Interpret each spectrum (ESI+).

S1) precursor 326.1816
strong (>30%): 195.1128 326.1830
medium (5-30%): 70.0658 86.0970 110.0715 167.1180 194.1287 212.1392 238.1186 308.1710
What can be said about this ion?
Likely formula C14H23N5O4 ([M+H]+, ion C14H24N5O4+). (p = 0.84). Elutes at 376 s. CE 35.
Peak formulas, by exact mass: 326.1830 = C14H24N5O4+ precursor | 238.1186 = C11H16N3O3+ (C3H8N2O lost) | 212.1392 = C10H18N3O2+ | 195.1128 = C10H15N2O2+ | 194.1287 = C10H16N3O+ | 167.1180 = C9H15N2O+ | 110.0715 = C5H8N3+ | 86.0970 = C5H12N+ | 70.0658 = C4H8N+

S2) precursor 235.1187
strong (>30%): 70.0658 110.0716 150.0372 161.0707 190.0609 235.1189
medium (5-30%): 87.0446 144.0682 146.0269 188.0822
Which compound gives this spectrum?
Mass differences fit C2H7N to 190.0609. Low-mass fragments fit 110.0716 C5H8N3+, 87.0446 C4H7O2+, 70.0658 C4H8N+. No confident formula. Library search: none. Elutes at 375 s. CE 35.

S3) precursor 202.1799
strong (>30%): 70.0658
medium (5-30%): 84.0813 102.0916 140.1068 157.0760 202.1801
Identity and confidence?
Likely formula C11H23NO2 ([M+H]+, ion C11H24NO2+). (p = 0.85). Elutes at 375 s. CE 35.
Candidates for C11H23NO2 [M+H]+, with the chance of each: 48% 4-Hydroxy-1-(2-hydroxyethyl)-2,2,6,6-tetramethylpiperidine, CC1(C)CC(O)CC(C)(C)N1CCO | 8% 1-hydroxy-2,2,6-trimethyl-6-propylpiperidin-4-ol, CCCC1(C)CC(O)CC(C)(C)N1O | 8% 1-(2-hydroxyethyl)-2,2,5,5-tetramethylpiperidin-4-ol, CC1(C)CN(CCO)C(C)(C)CC1O | 5% 1-(2-hydroxyethyl)-2,2,5,6-tetramethylpiperidin-4-ol, CC1C(O)CC(C)(C)N(CCO)C1C | 4% 1-(1-hydroxyethyl)-2,2,6,6-tetramethylpiperidin-4-ol, CC(O)N1C(C)(C)CC(O)CC1(C)C | 27% none of these
Peak formulas, by exact mass: 202.1801 = C11H24NO2+ precursor | 140.1068 = C8H14NO+ (C3H10O lost) | 102.0916 = C5H12NO+ | 84.0813 = C5H10N+ | 70.0658 = C4H8N+

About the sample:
Organism or sample type: Bacteroides fragilis
Instrument: Thermo Q-Exactive HF
Preparation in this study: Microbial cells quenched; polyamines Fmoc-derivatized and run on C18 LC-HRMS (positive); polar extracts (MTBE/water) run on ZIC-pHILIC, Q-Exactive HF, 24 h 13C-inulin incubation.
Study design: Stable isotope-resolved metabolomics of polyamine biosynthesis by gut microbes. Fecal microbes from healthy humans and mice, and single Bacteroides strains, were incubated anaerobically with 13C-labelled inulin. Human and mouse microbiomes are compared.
This injection: method: HILIC-HRMS; strain: ATCC 25285; treatment: 13C-labelled inulin tracer; time: 24 h; material: microbial cells
Data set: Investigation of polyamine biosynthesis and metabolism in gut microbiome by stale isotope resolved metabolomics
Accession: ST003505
